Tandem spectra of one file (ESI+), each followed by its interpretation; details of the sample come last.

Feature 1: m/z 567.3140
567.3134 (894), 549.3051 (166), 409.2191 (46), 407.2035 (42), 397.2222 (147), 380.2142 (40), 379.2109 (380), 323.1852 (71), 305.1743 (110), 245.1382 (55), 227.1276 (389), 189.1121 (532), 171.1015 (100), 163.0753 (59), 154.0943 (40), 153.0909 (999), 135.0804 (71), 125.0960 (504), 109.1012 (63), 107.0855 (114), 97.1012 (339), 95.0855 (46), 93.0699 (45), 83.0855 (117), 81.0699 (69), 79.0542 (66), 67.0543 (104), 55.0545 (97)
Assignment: Best ion formula, uncertain: C30H47O10+. Another ion of the same compound would help confirm this. Confidence 0.66. Retention time: 349 s.
Annotated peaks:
567.3134 precursor
549.3051 C30H45O9+
397.2222 C21H33O7+
379.2109 C21H31O6+
323.1852 C18H27O5+
305.1743 C18H25O4+
245.1382 C12H21O5+
227.1276 C12H19O4+
189.1121 C9H17O4+
171.1015 C9H15O3+
163.0753 C10H11O2+
153.0909 C9H13O2+
135.0804 C9H11O+
125.0960 C8H13O+
109.1012 C8H13+
107.0855 C8H11+
97.1012 C7H13+
95.0855 C7H11+
93.0699 C7H9+
83.0855 C6H11+
81.0699 C6H9+
79.0542 C6H7+
67.0543 C5H7+
55.0545 C4H7+

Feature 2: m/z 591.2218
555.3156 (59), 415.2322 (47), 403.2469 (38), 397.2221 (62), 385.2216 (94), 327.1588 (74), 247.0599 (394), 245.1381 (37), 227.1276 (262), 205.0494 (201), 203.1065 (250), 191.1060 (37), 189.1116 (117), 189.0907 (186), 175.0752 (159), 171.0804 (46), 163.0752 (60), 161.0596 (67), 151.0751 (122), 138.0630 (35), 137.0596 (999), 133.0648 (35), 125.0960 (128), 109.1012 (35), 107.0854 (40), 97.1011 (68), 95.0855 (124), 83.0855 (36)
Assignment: Ranked ion formulas (unconfirmed): C33H35O10+, score 0.68. Under C33H35O10+: fragment formulas: 327.1588 C20H23O4+, 247.0599 C13H11O5+, 227.1276 C12H19O4+, 205.0494 C11H9O4+, 203.1065 C13H15O2+, 189.1116 C9H17O4+, 189.0907 C12H13O2+, 175.0752 C11H11O2+, 171.0804 C12H11O+, 163.0752 C10H11O2+, 161.0596 C10H9O2+, 151.0751 C9H11O2+, 137.0596 C8H9O2+, 125.0960 C8H13O+, 97.1011 C7H13+, 95.0855 C7H11+. Retention time: 347 s.

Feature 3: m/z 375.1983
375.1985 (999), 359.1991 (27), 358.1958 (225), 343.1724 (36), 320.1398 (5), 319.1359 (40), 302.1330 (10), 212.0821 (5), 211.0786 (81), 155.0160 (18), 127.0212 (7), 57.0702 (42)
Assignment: C22H31O3S+; most likely C22H30O3S as [M+H]+. No structure assigned. Class: Benzene and substituted derivatives. Confidence 0.76. Retention time: 350 s.
Annotated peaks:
375.1985 precursor
358.1958 C22H30O2S+•
343.1724 C21H27O2S+
319.1359 C18H23O3S+
211.0786 C11H15O2S+
155.0160 C7H7O2S+
57.0702 C4H9+
Structure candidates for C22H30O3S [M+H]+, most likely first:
Cc1cc(O)c(C(C)(C)C)cc1S(=O)c1cc(C(C)(C)C)c(O)cc1C (36%)
Cc1cc(S(=O)c2cc(C)c(O)c(C(C)(C)C)c2)cc(C(C)(C)C)c1O (18%)
something else (46%)

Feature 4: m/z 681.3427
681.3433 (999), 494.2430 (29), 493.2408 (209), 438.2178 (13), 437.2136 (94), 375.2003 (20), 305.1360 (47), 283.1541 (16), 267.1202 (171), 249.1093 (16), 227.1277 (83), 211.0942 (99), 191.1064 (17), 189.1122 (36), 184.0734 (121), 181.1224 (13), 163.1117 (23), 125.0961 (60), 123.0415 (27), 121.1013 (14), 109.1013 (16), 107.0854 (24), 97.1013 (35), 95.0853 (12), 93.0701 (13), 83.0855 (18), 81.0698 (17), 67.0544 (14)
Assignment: Small ions: 163.1117 C11H15O+, 125.0961 C8H13O+, 121.1013 C9H13+, 109.1013 C8H13+, 107.0854 C8H11+, 97.1013 C7H13+, 95.0853 C7H11+, 93.0701 C7H9+, 83.0855 C6H11+, 81.0698 C6H9+, 67.0544 C5H7+. Retention time: 349 s.

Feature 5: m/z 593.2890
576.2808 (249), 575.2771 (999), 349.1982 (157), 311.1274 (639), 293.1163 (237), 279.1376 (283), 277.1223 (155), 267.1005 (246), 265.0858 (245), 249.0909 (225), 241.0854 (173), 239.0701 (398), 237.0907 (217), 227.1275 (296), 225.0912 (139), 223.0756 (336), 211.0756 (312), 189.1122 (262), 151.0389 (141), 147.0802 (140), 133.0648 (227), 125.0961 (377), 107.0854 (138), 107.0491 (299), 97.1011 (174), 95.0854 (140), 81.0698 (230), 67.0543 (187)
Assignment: Best ion formula, uncertain: C38H41O6+. Confidence 0.56. Retention time: 353 s.
Annotated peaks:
575.2771 C38H39O5+
311.1274 C19H19O4+
293.1163 C19H17O3+
279.1376 C19H19O2+
277.1223 C19H17O2+
267.1005 C17H15O3+
265.0858 C17H13O3+
249.0909 C17H13O2+
241.0854 C15H13O3+
239.0701 C15H11O3+
237.0907 C16H13O2+
227.1275 C12H19O4+
225.0912 C15H13O2+
223.0756 C15H11O2+
211.0756 C14H11O2+
189.1122 C9H17O4+
151.0389 C8H7O3+
147.0802 C10H11O+
133.0648 C9H9O+
125.0961 C8H13O+
107.0854 C8H11+
107.0491 C7H7O+
97.1011 C7H13+
95.0854 C7H11+
81.0698 C6H9+
67.0543 C5H7+

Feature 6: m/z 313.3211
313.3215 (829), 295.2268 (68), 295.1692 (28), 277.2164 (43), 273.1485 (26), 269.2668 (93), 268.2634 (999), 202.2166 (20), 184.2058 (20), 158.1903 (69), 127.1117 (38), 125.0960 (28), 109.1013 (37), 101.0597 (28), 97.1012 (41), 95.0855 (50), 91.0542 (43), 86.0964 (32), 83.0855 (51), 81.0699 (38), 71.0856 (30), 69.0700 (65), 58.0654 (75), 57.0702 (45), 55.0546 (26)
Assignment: C19H41N2O+; most likely C19H40N2O as [M+H]+. No structure assigned. A better scan would help confirm this. Confidence 0.77. Retention time: 351 s.
Annotated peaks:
313.3215 precursor
268.2634 C17H34NO+
158.1903 C10H24N+
97.1012 C7H13+
95.0855 C7H11+
91.0542 C7H7+
83.0855 C6H11+
69.0700 C5H9+
58.0654 C3H8N+
57.0702 C4H9+
Structure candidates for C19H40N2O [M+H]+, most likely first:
N-[3-(dimethylamino)propyl]tetradecanamide, CCCCCCCCCCCCCC(=O)NCCCN(C)C (30%)
something else (70%)

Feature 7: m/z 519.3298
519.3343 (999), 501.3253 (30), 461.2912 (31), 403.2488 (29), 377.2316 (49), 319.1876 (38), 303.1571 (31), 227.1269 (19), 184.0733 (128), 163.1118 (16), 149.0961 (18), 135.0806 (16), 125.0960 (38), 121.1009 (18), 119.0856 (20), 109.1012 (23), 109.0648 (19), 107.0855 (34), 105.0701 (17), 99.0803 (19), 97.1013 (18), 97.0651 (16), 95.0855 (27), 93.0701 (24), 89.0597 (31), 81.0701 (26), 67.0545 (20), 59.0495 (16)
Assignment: Ranked ion formulas (unconfirmed): C30H47O7+, score 0.10. Small ions: 163.1118 C11H15O+, 149.0961 C10H13O+, 135.0806 C9H11O+, 125.0960 C8H13O+, 121.1009 C9H13+, 119.0856 C9H11+, 109.1012 C8H13+, 109.0648 C7H9O+, 107.0855 C8H11+, 105.0701 C8H9+, 99.0803 C6H11O+, 97.1013 C7H13+, 97.0651 C6H9O+, 95.0855 C7H11+, 93.0701 C7H9+, 89.0597 C4H9O2+, 81.0701 C6H9+, 67.0545 C5H7+, 59.0495 C3H7O+. Possible markers: 89.0597 (polyethylene glycol unit). Retention time: 350 s.

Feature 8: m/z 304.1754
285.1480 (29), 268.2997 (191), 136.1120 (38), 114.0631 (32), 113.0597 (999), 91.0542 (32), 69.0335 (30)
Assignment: Tentatively C=C(C)C(=O)OCCOCCOCCOC(=O)C(=C)C or a related isomer (C14H22O6, [M+NH4]+). Class: Carboxylic acids and derivatives. Confidence 0.52. Retention time: 353 s.
Annotated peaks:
113.0597 C6H9O2+
Structure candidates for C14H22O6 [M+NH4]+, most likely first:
C=C(C)C(=O)OCCOCCOCCOC(=O)C(=C)C (45%)
something else (55%)

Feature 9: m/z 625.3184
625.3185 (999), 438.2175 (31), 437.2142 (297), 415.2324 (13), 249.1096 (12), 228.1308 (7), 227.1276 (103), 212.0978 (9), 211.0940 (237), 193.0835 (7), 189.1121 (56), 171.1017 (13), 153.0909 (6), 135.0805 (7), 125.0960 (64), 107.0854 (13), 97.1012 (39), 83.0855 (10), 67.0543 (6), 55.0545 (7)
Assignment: Best ion formula, uncertain: C30H50NaO12+. Retention time: 349 s.
Annotated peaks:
625.3185 precursor
437.2142 C21H34NaO8+
415.2324 C21H35O8+
249.1096 C12H18NaO4+
227.1276 C12H19O4+
211.0940 C9H16NaO4+
189.1121 C9H17O4+
171.1017 C9H15O3+
125.0960 C8H13O+
107.0854 C8H11+
97.1012 C7H13+

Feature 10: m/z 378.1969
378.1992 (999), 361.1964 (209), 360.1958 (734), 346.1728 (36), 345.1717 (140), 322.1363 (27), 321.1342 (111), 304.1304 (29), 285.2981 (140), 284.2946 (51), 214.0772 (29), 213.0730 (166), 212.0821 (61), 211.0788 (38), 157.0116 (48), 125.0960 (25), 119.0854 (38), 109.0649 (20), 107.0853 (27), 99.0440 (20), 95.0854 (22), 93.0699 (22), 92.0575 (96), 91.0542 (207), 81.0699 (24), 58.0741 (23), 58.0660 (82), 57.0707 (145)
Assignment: Small ions: 119.0854 C9H11+, 91.0542 C7H7+. Possible markers: 91.0542 (benzyl or tropylium). Retention time: 352 s.

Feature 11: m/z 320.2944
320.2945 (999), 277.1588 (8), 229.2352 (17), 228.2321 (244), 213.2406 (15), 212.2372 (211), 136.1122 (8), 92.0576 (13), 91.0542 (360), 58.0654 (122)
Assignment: C21H38NO+; most likely C21H38NO as [M]+. No structure assigned. Class: Benzene and substituted derivatives. Confidence 0.94. Retention time: 350 s.
Annotated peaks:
320.2945 precursor
228.2321 C14H30NO+
212.2372 C14H30N+
91.0542 C7H7+
58.0654 C3H8N+
Structure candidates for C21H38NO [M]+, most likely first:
benzyl-(12-hydroxydodecyl)-dimethylazanium, C[N+](C)(CCCCCCCCCCCCO)Cc1ccccc1 (30%)
benzyl-(2-hydroxydodecyl)-dimethylazanium, CCCCCCCCCCC(O)C[N+](C)(C)Cc1ccccc1 (12%)
benzyl-(11-hydroxydodecyl)-dimethylazanium, CC(O)CCCCCCCCCC[N+](C)(C)Cc1ccccc1 (10%)
something else (48%)

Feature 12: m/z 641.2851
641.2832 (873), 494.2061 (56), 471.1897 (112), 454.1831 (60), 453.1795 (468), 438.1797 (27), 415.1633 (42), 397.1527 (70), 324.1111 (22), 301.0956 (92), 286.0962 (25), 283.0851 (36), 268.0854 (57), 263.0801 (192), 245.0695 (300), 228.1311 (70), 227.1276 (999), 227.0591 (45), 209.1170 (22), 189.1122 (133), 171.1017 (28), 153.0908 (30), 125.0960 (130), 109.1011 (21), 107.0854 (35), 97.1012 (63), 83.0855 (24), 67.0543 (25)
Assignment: Small ions: 125.0960 C8H13O+, 97.1012 C7H13+. Retention time: 348 s.

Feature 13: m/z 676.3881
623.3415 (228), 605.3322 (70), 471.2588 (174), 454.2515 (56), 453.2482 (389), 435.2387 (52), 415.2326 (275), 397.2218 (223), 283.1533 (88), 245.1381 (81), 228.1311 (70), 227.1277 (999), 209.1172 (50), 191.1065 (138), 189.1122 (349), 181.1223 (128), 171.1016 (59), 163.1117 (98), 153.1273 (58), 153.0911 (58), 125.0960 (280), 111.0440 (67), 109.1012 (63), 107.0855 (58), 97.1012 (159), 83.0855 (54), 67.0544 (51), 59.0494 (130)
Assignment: Ranked ion formulas (unconfirmed): C33H58NO13+, score 0.22. Small ions: 171.1016 C9H15O3+, 163.1117 C11H15O+, 153.1273 C10H17O+, 153.0911 C9H13O2+, 125.0960 C8H13O+, 111.0440 C6H7O2+, 109.1012 C8H13+, 107.0855 C8H11+, 97.1012 C7H13+, 83.0855 C6H11+, 67.0544 C5H7+, 59.0494 C3H7O+. Retention time: 350 s.

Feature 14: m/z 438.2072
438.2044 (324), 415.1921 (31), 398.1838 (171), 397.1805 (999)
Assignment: Ranked ion formulas (unconfirmed): C29H28NO3+, score 0.14. Retention time: 351 s.

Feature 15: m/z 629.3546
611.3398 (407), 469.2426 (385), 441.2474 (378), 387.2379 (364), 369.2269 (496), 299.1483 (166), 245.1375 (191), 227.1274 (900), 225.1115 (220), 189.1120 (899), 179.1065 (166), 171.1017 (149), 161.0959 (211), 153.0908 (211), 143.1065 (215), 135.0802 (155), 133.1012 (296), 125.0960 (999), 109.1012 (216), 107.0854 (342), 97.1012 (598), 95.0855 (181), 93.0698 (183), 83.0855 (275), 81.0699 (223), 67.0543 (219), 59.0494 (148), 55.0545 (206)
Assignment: Ranked ion formulas (unconfirmed): C32H53O12+, score 0.26; C33H49N4O8+, score 0.11. Small ions: 171.1017 C9H15O3+, 143.1065 C8H15O2+, 135.0802 C9H11O+, 133.1012 C10H13+, 125.0960 C8H13O+, 109.1012 C8H13+, 107.0854 C8H11+, 97.1012 C7H13+, 95.0855 C7H11+, 93.0698 C7H9+, 83.0855 C6H11+, 81.0699 C6H9+, 67.0543 C5H7+, 59.0494 C3H7O+, 55.0545 C4H7+. Retention time: 352 s.

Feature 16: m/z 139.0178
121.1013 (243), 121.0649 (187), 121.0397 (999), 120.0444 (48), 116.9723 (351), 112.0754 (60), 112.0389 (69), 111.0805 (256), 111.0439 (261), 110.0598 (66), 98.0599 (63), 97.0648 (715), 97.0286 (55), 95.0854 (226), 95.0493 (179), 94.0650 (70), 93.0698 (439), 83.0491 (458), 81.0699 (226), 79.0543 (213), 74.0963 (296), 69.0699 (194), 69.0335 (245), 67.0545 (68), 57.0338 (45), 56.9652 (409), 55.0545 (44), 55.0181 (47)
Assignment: No annotation. Retention time: 348 s.

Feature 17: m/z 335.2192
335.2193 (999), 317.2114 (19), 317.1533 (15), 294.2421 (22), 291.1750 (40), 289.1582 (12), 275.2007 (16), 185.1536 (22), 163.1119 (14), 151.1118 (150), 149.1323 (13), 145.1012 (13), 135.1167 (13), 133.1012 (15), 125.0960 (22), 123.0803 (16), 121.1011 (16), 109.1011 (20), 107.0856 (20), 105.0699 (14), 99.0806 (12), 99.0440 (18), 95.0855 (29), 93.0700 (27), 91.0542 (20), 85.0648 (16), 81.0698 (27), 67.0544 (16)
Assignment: Best ion formula, uncertain: C18H32NaO4+. A better scan would help confirm this. Confidence 0.87. Retention time: 349 s.
Annotated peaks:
335.2193 precursor
275.2007 C18H27O2+
185.1536 C11H21O2+
163.1119 C11H15O+
151.1118 C10H15O+
149.1323 C11H17+
145.1012 C11H13+
135.1167 C10H15+
133.1012 C10H13+
125.0960 C8H13O+
123.0803 C8H11O+
121.1011 C9H13+
109.1011 C8H13+
107.0856 C8H11+
105.0699 C8H9+
99.0806 C6H11O+
99.0440 C5H7O2+
95.0855 C7H11+
93.0700 C7H9+
91.0542 C7H7+
85.0648 C5H9O+
81.0698 C6H9+
67.0544 C5H7+

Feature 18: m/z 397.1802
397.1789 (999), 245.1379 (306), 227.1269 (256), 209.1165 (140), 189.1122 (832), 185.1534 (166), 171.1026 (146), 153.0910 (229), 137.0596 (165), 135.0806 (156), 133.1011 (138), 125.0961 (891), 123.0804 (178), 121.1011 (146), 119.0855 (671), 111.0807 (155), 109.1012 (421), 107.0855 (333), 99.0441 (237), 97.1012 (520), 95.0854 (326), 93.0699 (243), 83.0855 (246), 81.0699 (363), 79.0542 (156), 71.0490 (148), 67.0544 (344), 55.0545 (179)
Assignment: C22H30NaO3S+; most likely C22H30O3S as [M+Na]+. No structure assigned. Another ion of the same compound would help confirm this. Confidence 0.71. Retention time: 351 s.
Annotated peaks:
397.1789 precursor
209.1165 C12H17O3+
185.1534 C11H21O2+
153.0910 C9H13O2+
137.0596 C8H9O2+
135.0806 C9H11O+
133.1011 C10H13+
125.0961 C8H13O+
123.0804 C8H11O+
121.1011 C9H13+
119.0855 C9H11+
111.0807 C7H11O+
109.1012 C8H13+
107.0855 C8H11+
99.0441 C5H7O2+
97.1012 C7H13+
95.0854 C7H11+
93.0699 C7H9+
83.0855 C6H11+
81.0699 C6H9+
79.0542 C6H7+
71.0490 C4H7O+
67.0544 C5H7+
55.0545 C4H7+

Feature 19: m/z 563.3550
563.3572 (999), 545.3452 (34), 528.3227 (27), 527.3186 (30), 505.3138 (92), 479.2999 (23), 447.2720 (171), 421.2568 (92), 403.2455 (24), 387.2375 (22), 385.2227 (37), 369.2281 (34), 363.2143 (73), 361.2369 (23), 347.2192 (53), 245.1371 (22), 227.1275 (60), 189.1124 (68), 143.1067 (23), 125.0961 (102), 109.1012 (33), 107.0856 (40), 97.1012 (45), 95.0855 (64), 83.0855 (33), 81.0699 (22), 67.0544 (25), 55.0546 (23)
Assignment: Best ion formula, uncertain: C30H52NaO8+. Confidence 0.65. Retention time: 349 s.
Annotated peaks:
563.3572 precursor
545.3452 C30H50NaO7+
479.2999 C27H43O7+
447.2720 C24H40NaO6+
403.2455 C22H36NaO5+
387.2375 C20H35O7+
385.2227 C20H33O7+
369.2281 C20H33O6+
363.2143 C19H32NaO5+
361.2369 C22H33O4+
347.2192 C19H32NaO4+
227.1275 C12H19O4+
189.1124 C9H17O4+
143.1067 C8H15O2+
125.0961 C8H13O+
109.1012 C8H13+
107.0856 C8H11+
97.1012 C7H13+
95.0855 C7H11+
83.0855 C6H11+
81.0699 C6H9+
67.0544 C5H7+
55.0546 C4H7+

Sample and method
Source given for the study: built environment
Mass spectrometer: Q Exactive
Extract: 50% ethanol
Method: C18 positive ESI Q Exactive Plus
Setting: teaching building
Surface location: water_fountain
Material: metal surface swab
Title: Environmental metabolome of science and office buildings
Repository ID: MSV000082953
